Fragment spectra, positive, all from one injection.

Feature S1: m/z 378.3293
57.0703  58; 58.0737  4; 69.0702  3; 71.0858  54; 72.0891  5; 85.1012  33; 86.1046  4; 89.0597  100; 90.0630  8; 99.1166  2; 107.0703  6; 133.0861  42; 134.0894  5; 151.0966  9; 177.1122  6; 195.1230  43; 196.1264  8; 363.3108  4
[M+H]+ of C21H44O5; a weak lead is 2-[2-[2-(2-tridecoxyethoxy)ethoxy]ethoxy]ethanol, CCCCCCCCCCCCCOCCOCCOCCOCCO or something close to it. Class: Organooxygen compounds. What was isolated is the M+1 isotope of that ion. Estimated probability 0.53. Retention time: 369 s.

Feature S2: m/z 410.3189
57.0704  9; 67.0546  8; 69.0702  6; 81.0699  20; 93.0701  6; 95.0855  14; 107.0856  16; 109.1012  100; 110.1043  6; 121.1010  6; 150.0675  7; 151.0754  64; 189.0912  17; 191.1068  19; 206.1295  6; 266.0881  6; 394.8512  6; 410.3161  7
By mass alone: 151.0754 C9H11O2+, 109.1012 C8H13+, 81.0699 C6H9+. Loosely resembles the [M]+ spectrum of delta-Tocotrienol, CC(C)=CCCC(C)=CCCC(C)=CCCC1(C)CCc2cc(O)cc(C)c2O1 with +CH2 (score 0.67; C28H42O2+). Retention time: 454 s.

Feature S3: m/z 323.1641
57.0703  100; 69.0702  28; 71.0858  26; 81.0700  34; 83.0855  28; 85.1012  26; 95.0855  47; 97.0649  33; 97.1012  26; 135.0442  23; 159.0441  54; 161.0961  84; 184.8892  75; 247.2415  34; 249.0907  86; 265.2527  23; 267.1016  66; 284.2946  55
Precursor loses C4H8 to 267.1016. Fragments: 267.1016 C17H15O3+, 249.0907 C17H13O2+, 161.0961 C11H13O+, 159.0441 C10H7O2+, 95.0855 C7H11+, 57.0703 C4H9+. Ion formula probably C21H23O3+. Estimated probability 0.54. Retention time: 426 s.

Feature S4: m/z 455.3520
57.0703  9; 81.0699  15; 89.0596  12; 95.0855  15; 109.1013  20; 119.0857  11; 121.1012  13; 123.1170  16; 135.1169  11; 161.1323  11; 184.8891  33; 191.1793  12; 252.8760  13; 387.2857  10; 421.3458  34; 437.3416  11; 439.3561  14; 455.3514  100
Precursor loses H2O to 437.3416. Fragment formulas: 123.1170 C9H15+, 109.1013 C8H13+, 95.0855 C7H11+. Composition C30H47O3+; not identified further. Estimated probability 0.99. Retention time: 402 s.

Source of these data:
Organism or sample type: Homo sapiens
Instrument: Q Exactive
Preparation in this study: Stool extracts, untargeted LC-MS/MS on a Q Exactive, positive mode, 2 µL injection; samples run in two plates with blanks and QC mixes.
Sample: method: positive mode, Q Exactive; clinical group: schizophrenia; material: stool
Title: Schizophrenia and aging study
